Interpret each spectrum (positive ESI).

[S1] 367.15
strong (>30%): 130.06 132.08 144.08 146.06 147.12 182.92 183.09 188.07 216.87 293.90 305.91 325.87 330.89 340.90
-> Best ion formula, uncertain: C17H23N2O7+. The call may need more than this one scan. tR 1.3 min.

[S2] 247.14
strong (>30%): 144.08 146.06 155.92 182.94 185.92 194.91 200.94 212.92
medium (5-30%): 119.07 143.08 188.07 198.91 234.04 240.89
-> Best ion formula, uncertain: C14H19N2O2+. A better scan would help confirm this. tR 2.2 min.

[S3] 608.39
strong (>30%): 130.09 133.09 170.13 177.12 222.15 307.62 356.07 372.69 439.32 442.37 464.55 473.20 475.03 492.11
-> Best ion formula, uncertain: C26H58NO14+. Another ion of the same compound would help confirm this. tR 3.4 min.

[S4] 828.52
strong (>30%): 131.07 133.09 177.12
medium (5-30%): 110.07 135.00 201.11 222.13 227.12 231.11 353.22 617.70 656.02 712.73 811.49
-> Best ion formula, uncertain: C36H78NO19+. A better scan would help confirm this. tR 3.7 min.

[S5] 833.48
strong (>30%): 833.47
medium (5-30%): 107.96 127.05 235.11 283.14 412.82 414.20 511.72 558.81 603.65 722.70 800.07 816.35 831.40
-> Best ion formula, uncertain: C36H74NaO19+. Another ion of the same compound would help confirm this. tR 3.7 min.

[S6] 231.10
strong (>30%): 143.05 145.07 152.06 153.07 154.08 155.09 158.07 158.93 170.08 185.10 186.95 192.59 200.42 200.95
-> Best ion formula, uncertain: C14H15O3+. The call may need more than this one scan. tR 5.0 min.

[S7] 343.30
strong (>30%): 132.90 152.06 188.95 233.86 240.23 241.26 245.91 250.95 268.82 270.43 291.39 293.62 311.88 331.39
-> Best ion formula, uncertain: C19H39N2O3+. A better scan would help confirm this. tR 5.1 min.

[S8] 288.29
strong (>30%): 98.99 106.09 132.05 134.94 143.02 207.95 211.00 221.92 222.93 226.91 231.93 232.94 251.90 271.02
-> Best ion formula, uncertain: C17H38NO2+. A better scan would help confirm this. tR 5.3 min.

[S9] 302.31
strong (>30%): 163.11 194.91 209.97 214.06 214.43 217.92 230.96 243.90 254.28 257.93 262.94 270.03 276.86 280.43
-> Best ion formula, uncertain: C18H40NO2+. A better scan would help confirm this. tR 6.0 min.

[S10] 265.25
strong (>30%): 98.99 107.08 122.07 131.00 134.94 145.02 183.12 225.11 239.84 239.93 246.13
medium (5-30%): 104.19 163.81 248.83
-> Best ion formula, uncertain: C18H33O+. A better scan would help confirm this. tR 8.3 min.

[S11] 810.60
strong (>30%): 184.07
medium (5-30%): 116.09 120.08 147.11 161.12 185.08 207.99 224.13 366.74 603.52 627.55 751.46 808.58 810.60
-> A weak lead: PC 38:4, C46H84NO8P, [M+H]+. A better scan would help confirm this. Confidence 0.67. tR 8.9 min.

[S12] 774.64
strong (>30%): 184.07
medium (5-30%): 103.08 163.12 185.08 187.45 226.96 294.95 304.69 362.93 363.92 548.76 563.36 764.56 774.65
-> Best ion formula, uncertain: C44H89NO7P+. A better scan would help confirm this. tR 9.0 min.

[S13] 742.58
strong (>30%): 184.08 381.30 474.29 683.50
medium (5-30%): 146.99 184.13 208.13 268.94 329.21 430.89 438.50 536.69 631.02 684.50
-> Best ion formula, uncertain: C40H82NNaO7P+. Another ion of the same compound would help confirm this. tR 9.2 min.

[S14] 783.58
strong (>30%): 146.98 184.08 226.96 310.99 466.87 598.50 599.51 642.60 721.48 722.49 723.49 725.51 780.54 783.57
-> Best ion formula, uncertain: C44H81NO8P+. What was isolated is the M+1 isotope of that ion. tR 9.6 min.

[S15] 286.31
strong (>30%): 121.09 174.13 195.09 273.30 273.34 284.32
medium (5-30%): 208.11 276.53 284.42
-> Best ion formula, uncertain: C18H40NO+. A better scan would help confirm this. tR 10.2 min.

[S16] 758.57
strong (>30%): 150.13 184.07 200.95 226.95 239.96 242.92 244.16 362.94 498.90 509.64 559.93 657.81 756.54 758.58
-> Composition C42H81NO8P+; not identified further. A better scan would help confirm this. tR 10.5 min.

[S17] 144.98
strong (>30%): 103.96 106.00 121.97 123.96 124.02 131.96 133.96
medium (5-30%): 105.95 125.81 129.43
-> Reads as inorganic or metal-containing ion. A better scan would help confirm this. Confidence 0.56. tR 13.3 min.

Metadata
Species: Homo sapiens
Acquired on: maXis
Study design: Mucus samples from cystic fibrosis patients (paired lung and sinus), non-CF sinusitis patients and healthy controls were profiled by LC-MS/MS. The design allows comparing sample site (lung vs sinus) within patients.
Preparation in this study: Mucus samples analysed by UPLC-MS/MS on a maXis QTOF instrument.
Material: sinus mucus
Project: CF sinusitis samples
